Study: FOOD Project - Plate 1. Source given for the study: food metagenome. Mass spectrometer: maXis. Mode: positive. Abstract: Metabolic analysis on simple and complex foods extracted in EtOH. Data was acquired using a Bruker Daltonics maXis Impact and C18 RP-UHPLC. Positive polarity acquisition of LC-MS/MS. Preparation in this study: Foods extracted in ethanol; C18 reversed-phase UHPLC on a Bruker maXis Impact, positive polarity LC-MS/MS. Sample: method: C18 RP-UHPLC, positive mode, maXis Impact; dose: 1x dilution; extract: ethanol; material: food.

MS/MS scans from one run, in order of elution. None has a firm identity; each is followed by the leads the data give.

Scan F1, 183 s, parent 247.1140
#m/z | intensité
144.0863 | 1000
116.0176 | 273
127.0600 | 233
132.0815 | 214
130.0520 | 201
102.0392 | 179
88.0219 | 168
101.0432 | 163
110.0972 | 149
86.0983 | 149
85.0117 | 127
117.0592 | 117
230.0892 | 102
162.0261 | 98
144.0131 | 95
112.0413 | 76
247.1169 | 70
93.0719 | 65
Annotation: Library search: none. No formula scored well. Mass differences fit NH3 to 230.0892. Fragments with one fitting formula: 110.0972 C7H12N+.

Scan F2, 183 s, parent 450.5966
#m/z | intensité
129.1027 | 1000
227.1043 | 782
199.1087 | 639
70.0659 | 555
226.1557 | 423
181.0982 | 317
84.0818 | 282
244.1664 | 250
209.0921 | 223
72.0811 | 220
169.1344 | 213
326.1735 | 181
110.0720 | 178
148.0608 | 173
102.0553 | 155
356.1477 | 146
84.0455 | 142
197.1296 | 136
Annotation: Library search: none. No formula scored well. Fragments with one fitting formula: 169.1344 C9H17N2O+, 102.0553 C4H8NO2+, 84.0818 C5H10N+, 84.0455 C4H6NO+, 72.0811 C4H10N+, 70.0659 C4H8N+. Often a marker: 84.0818 (lysine or pipecolate immonium), 70.0659 (proline immonium); isomers are possible.

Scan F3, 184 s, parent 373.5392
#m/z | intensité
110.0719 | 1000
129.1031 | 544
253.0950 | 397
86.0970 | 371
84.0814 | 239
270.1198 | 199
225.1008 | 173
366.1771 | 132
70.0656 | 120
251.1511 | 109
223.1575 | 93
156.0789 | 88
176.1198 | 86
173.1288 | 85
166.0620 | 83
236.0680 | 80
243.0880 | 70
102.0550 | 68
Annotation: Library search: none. No formula scored well. Fragments with one fitting formula: 129.1031 C6H13N2O+, 102.0550 C4H8NO2+, 86.0970 C5H12N+, 84.0814 C5H10N+, 70.0656 C4H8N+. Often a marker: 86.0970 (leucine or isoleucine immonium), 84.0814 (lysine or pipecolate immonium); isomers are possible.

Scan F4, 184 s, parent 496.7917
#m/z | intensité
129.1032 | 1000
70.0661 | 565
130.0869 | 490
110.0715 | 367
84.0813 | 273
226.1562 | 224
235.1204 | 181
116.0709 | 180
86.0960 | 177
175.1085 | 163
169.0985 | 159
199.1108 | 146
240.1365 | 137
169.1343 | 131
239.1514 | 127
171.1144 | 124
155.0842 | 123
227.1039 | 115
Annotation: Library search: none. No formula scored well. Fragments with one fitting formula: 169.1343 C9H17N2O+, 129.1032 C6H13N2O+, 116.0709 C5H10NO2+, 86.0960 C5H12N+, 84.0813 C5H10N+, 70.0661 C4H8N+. Often a marker: 86.0960 (leucine or isoleucine immonium), 84.0813 (lysine or pipecolate immonium), 70.0661 (proline immonium); isomers are possible.

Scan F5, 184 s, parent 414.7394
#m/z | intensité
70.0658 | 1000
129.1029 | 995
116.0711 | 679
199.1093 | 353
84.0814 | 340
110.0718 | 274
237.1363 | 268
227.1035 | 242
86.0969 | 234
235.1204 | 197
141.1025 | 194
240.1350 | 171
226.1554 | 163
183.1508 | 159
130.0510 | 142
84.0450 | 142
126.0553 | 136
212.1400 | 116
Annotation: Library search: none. No formula scored well. Fragments with one fitting formula: 116.0711 C5H10NO2+, 86.0969 C5H12N+, 84.0814 C5H10N+, 84.0450 C4H6NO+, 70.0658 C4H8N+. Often a marker: 86.0969 (leucine or isoleucine immonium), 84.0814 (lysine or pipecolate immonium), 70.0658 (proline immonium); isomers are possible.

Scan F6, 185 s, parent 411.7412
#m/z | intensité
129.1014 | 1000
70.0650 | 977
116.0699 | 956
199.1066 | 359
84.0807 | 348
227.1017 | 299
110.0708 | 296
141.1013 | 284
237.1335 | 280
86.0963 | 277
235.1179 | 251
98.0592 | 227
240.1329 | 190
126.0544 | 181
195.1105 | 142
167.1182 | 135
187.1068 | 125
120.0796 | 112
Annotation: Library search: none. No formula scored well. Fragments with one fitting formula: 116.0699 C5H10NO2+, 86.0963 C5H12N+, 84.0807 C5H10N+, 70.0650 C4H8N+. Often a marker: 86.0963 (leucine or isoleucine immonium), 84.0807 (lysine or pipecolate immonium), 70.0650 (proline immonium); isomers are possible.

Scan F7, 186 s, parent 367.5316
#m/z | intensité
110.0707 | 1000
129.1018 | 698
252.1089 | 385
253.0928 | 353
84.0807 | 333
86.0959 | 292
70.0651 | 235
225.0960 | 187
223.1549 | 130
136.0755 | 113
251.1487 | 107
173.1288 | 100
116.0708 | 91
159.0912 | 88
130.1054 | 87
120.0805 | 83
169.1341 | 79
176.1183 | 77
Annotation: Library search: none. No formula scored well. Fragments with one fitting formula: 116.0708 C5H10NO2+, 86.0959 C5H12N+, 84.0807 C5H10N+, 70.0651 C4H8N+. Often a marker: 86.0959 (leucine or isoleucine immonium), 84.0807 (lysine or pipecolate immonium), 70.0651 (proline immonium); isomers are possible.

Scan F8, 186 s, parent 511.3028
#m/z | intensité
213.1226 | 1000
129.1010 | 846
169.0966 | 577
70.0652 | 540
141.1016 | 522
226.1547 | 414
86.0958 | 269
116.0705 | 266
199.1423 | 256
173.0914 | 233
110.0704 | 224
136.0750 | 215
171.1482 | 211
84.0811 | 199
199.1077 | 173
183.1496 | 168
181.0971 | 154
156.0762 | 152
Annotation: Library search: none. No formula scored well. Fragments with one fitting formula: 116.0705 C5H10NO2+, 86.0958 C5H12N+, 84.0811 C5H10N+, 70.0652 C4H8N+. Often a marker: 86.0958 (leucine or isoleucine immonium), 84.0811 (lysine or pipecolate immonium), 70.0652 (proline immonium); isomers are possible.

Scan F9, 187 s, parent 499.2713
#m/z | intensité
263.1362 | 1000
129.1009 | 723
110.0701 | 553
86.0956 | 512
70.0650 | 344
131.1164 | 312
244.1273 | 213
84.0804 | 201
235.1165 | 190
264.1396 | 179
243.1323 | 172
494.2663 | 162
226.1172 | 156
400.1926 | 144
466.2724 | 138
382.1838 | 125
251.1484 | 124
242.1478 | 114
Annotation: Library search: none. No formula scored well. Fragments with one fitting formula: 86.0956 C5H12N+, 84.0804 C5H10N+, 70.0650 C4H8N+. Often a marker: 86.0956 (leucine or isoleucine immonium), 84.0804 (lysine or pipecolate immonium), 70.0650 (proline immonium); isomers are possible.

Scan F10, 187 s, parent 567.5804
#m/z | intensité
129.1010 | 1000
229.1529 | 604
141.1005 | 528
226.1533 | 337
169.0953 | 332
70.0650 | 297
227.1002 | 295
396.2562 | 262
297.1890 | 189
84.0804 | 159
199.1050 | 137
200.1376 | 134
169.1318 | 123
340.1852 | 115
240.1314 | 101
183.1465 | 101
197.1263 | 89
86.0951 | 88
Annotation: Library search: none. No formula scored well. Fragments with one fitting formula: 86.0951 C5H12N+, 84.0804 C5H10N+, 70.0650 C4H8N+. Often a marker: 84.0804 (lysine or pipecolate immonium), 70.0650 (proline immonium); isomers are possible.

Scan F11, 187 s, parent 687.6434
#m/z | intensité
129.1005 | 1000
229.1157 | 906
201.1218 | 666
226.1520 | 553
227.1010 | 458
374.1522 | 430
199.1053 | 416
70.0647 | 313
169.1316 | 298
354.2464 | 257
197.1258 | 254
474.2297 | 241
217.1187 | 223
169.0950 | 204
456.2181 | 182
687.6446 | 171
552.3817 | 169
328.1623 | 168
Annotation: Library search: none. No formula scored well. Fragments with one fitting formula: 70.0647 C4H8N+. Often a marker: 70.0647 (proline immonium); isomers are possible.

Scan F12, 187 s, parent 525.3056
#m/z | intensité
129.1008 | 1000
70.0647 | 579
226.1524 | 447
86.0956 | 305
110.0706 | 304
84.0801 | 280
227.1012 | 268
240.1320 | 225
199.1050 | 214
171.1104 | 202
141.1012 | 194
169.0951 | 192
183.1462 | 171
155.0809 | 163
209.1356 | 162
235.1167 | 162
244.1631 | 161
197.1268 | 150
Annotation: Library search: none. No formula scored well. Fragments with one fitting formula: 86.0956 C5H12N+, 84.0801 C5H10N+, 70.0647 C4H8N+. Often a marker: 86.0956 (leucine or isoleucine immonium), 84.0801 (lysine or pipecolate immonium), 70.0647 (proline immonium); isomers are possible.

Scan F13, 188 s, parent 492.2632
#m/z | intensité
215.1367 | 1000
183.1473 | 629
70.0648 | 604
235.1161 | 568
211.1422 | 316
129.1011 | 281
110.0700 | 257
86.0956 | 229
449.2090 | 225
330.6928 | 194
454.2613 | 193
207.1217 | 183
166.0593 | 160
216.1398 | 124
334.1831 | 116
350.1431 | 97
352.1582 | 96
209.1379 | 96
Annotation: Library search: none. No formula scored well. Fragments with one fitting formula: 86.0956 C5H12N+, 70.0648 C4H8N+. Often a marker: 86.0956 (leucine or isoleucine immonium), 70.0648 (proline immonium); isomers are possible.

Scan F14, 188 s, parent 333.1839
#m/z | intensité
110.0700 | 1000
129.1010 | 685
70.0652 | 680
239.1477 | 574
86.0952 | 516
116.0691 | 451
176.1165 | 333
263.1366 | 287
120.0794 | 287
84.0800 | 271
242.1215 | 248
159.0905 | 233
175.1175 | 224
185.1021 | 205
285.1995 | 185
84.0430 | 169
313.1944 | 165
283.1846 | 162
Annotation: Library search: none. No formula scored well. Mass differences fit C3H9NO2 to 242.1215. Fragments with one fitting formula: 116.0691 C5H10NO2+, 86.0952 C5H12N+, 84.0800 C5H10N+, 70.0652 C4H8N+. Often a marker: 86.0952 (leucine or isoleucine immonium), 84.0800 (lysine or pipecolate immonium), 70.0652 (proline immonium); isomers are possible.

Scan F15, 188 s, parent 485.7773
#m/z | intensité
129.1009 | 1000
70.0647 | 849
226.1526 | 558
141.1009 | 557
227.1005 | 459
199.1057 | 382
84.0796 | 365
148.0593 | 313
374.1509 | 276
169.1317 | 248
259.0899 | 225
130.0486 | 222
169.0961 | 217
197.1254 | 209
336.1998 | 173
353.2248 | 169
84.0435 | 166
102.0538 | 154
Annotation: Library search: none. No formula scored well. Fragments with one fitting formula: 102.0538 C4H8NO2+, 84.0796 C5H10N+, 70.0647 C4H8N+. Often a marker: 84.0796 (lysine or pipecolate immonium), 70.0647 (proline immonium); isomers are possible.

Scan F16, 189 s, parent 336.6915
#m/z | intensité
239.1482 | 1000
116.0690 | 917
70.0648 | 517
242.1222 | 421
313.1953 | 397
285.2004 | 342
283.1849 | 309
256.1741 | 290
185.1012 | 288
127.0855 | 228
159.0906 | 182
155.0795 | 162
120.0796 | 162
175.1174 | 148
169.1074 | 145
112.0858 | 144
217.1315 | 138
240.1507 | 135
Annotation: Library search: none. No formula scored well. Fragments with one fitting formula: 116.0690 C5H10NO2+, 70.0648 C4H8N+. Often a marker: 70.0648 (proline immonium); isomers are possible.

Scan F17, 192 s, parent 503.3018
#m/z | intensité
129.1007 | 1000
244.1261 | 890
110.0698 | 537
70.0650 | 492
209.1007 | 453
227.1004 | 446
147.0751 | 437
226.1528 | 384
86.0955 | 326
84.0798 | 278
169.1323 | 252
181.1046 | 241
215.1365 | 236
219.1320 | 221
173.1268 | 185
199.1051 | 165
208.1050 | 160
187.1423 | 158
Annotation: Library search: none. No formula scored well. Fragments with one fitting formula: 86.0955 C5H12N+, 84.0798 C5H10N+, 70.0650 C4H8N+. Often a marker: 86.0955 (leucine or isoleucine immonium), 84.0798 (lysine or pipecolate immonium), 70.0650 (proline immonium); isomers are possible.

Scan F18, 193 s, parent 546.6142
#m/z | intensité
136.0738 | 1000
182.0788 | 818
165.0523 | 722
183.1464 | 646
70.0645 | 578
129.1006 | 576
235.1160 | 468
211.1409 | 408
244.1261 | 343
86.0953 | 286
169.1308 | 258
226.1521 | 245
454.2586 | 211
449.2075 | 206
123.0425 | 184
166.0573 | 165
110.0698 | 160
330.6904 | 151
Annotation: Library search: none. No formula scored well. Fragments with one fitting formula: 86.0953 C5H12N+, 70.0645 C4H8N+. Often a marker: 86.0953 (leucine or isoleucine immonium), 70.0645 (proline immonium); isomers are possible.

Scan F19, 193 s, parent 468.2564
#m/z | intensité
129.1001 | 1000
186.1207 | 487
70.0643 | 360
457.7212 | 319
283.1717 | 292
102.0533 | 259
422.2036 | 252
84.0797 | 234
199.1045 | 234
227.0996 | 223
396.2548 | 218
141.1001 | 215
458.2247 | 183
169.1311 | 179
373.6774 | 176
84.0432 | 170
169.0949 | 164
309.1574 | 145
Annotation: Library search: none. No formula scored well. Fragments with one fitting formula: 102.0533 C4H8NO2+, 84.0797 C5H10N+, 70.0643 C4H8N+. Often a marker: 84.0797 (lysine or pipecolate immonium), 70.0643 (proline immonium); isomers are possible.

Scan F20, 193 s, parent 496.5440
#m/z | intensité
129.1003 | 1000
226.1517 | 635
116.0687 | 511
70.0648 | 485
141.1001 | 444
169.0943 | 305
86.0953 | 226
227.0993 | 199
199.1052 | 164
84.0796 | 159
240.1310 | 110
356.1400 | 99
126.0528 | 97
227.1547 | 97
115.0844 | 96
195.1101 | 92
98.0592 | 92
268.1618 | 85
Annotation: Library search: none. No formula scored well. Fragments with one fitting formula: 116.0687 C5H10NO2+, 115.0844 C5H11N2O+, 86.0953 C5H12N+, 84.0796 C5H10N+, 70.0648 C4H8N+. Often a marker: 86.0953 (leucine or isoleucine immonium), 84.0796 (lysine or pipecolate immonium), 70.0648 (proline immonium); isomers are possible.

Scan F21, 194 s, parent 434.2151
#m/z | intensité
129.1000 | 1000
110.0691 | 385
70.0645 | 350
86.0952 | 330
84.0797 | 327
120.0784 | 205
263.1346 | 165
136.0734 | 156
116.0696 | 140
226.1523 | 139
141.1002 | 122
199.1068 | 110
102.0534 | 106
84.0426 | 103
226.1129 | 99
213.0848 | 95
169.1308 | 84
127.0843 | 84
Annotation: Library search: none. No formula scored well. Fragments with one fitting formula: 116.0696 C5H10NO2+, 102.0534 C4H8NO2+, 86.0952 C5H12N+, 84.0797 C5H10N+, 70.0645 C4H8N+. Often a marker: 86.0952 (leucine or isoleucine immonium), 84.0797 (lysine or pipecolate immonium), 70.0645 (proline immonium); isomers are possible.

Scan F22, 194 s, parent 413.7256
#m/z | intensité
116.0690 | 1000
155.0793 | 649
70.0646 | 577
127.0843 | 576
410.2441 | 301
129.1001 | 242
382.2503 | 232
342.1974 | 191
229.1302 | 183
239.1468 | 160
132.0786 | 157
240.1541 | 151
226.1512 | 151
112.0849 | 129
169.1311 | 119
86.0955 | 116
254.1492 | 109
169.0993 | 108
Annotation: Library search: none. No formula scored well. Fragments with one fitting formula: 116.0690 C5H10NO2+, 86.0955 C5H12N+, 70.0646 C4H8N+. Often a marker: 70.0646 (proline immonium); isomers are possible.

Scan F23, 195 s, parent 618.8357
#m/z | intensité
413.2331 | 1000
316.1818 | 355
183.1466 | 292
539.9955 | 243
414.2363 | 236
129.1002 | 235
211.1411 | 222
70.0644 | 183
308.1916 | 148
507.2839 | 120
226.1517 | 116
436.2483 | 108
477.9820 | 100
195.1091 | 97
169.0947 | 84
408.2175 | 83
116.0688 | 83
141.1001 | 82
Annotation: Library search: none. No formula scored well. Fragments with one fitting formula: 116.0688 C5H10NO2+, 70.0644 C4H8N+. Often a marker: 70.0644 (proline immonium); isomers are possible.

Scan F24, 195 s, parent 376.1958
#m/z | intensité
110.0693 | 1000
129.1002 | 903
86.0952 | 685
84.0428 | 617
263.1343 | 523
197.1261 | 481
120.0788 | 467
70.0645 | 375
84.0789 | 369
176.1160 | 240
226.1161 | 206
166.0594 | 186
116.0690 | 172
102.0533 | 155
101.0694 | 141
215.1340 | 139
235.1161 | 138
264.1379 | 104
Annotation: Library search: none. Formula candidates: C18H26N5O4+, score 0.10. Fragments with one fitting formula: 116.0690 C5H10NO2+, 102.0533 C4H8NO2+, 101.0694 C4H9N2O+, 86.0952 C5H12N+, 84.0789 C5H10N+, 70.0645 C4H8N+. Often a marker: 86.0952 (leucine or isoleucine immonium), 84.0789 (lysine or pipecolate immonium), 70.0645 (proline immonium); isomers are possible.

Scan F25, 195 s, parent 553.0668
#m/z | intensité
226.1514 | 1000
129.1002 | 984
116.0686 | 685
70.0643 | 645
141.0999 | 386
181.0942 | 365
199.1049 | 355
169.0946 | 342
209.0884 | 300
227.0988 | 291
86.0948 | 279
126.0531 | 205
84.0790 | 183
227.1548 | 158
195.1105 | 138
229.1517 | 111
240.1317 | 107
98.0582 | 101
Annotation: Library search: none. No formula scored well. Fragments with one fitting formula: 116.0686 C5H10NO2+, 86.0948 C5H12N+, 84.0790 C5H10N+, 70.0643 C4H8N+. Often a marker: 86.0948 (leucine or isoleucine immonium), 84.0790 (lysine or pipecolate immonium), 70.0643 (proline immonium); isomers are possible.
